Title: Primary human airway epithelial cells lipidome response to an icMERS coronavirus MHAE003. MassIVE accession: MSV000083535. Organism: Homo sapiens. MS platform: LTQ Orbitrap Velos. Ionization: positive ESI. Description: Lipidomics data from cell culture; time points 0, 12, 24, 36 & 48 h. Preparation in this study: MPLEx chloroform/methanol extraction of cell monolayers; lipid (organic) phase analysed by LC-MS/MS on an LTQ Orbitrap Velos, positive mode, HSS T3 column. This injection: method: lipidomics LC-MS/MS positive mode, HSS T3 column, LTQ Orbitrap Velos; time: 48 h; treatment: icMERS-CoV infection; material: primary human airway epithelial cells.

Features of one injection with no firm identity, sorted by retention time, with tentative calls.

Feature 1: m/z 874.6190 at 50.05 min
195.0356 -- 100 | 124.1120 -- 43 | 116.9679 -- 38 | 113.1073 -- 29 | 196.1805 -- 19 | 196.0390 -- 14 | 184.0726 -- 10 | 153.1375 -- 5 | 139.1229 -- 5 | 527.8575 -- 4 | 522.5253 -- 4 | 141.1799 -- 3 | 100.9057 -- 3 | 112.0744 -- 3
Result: By mass alone: 139.1229 C8H15N2+, 124.1120 C8H14N+, 113.1073 C6H13N2+.

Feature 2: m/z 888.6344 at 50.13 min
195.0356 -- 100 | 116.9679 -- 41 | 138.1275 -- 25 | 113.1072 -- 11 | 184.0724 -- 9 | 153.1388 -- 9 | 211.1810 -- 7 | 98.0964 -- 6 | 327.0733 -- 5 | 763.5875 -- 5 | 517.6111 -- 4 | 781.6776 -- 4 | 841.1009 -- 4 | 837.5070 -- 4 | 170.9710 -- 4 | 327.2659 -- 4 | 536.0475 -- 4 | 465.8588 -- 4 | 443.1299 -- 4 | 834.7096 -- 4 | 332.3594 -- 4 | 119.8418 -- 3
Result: By mass alone: 153.1388 C9H17N2+, 138.1275 C9H16N+, 113.1072 C6H13N2+, 98.0964 C6H12N+.

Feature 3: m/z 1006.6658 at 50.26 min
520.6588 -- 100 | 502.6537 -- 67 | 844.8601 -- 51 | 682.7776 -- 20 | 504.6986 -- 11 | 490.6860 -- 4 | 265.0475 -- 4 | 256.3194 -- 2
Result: The ion is C52H96NO17+. This scan alone may not settle the call. Some main peaks are unassigned, so the spectrum may be mixed.

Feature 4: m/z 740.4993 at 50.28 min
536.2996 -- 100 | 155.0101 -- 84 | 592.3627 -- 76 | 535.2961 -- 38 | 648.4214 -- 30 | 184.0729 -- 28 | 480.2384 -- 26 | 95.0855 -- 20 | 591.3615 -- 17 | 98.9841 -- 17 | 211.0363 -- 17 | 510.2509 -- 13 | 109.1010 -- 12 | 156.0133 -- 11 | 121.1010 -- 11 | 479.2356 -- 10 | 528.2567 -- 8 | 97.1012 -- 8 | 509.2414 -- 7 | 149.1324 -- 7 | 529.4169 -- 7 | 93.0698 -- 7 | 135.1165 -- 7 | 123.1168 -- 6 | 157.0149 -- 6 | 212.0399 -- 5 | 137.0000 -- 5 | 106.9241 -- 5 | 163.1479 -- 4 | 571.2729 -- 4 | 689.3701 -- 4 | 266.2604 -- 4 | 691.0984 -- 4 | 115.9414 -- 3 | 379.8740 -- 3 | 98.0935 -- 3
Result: By mass alone: 149.1324 C11H17+, 135.1165 C10H15+, 123.1168 C9H15+, 121.1010 C9H13+, 109.1010 C8H13+, 97.1012 C7H13+, 95.0855 C7H11+, 93.0698 C7H9+.

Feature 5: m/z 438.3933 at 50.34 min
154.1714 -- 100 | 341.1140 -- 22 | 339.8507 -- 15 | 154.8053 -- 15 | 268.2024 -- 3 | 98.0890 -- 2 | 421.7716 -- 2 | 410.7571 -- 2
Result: Ion formula probably C27H52NO3+.
Structure candidates for C27H48O3 [M+NH4]+, most likely first: Cholestane-3,5,6-triol, CC(C)CCCC(C)C1CCC2C3CC(O)C4(O)CC(O)CCC4(C)C3CCC12C: 0.33; 5beta-cholestane-3alpha,7alpha,12alpha-triol, CC(C)CCCC(C)C1CCC2C3C(O)CC4CC(O)CCC4(C)C3CC(O)C12C: 0.06; something else: 0.61

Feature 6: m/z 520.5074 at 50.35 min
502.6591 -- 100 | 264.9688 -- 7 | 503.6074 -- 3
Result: Ion formula probably C34H66NO2+. Some main peaks are unassigned, so the spectrum may be mixed.

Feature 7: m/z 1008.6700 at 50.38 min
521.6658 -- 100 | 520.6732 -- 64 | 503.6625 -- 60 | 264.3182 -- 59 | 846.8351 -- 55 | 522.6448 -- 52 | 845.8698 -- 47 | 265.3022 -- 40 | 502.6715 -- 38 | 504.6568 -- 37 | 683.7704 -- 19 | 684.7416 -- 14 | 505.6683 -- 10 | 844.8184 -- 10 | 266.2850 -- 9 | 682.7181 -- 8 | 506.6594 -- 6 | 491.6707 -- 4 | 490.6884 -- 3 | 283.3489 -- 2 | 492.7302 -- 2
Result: Ion formula probably C52H96NO17+. The selected precursor is its M+2 isotope peak.

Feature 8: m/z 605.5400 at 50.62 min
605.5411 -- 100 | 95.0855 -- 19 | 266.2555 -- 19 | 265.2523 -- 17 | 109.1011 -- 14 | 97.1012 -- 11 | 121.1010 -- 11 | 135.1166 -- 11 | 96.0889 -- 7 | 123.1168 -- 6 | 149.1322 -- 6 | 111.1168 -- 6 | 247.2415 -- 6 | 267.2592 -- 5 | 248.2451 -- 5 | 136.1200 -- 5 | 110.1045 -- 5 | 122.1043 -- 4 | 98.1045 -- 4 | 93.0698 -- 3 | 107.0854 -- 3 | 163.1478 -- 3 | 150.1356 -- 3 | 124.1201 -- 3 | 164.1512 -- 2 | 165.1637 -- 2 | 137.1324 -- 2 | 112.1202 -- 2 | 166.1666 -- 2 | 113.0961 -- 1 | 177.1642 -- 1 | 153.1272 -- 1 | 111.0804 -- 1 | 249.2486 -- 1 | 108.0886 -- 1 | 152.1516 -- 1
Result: By mass alone: 165.1637 C12H21+, 163.1478 C12H19+, 149.1322 C11H17+, 137.1324 C10H17+, 135.1166 C10H15+, 123.1168 C9H15+, 121.1010 C9H13+, 111.1168 C8H15+, 109.1011 C8H13+, 107.0854 C8H11+, 97.1012 C7H13+, 95.0855 C7H11+, 93.0698 C7H9+.
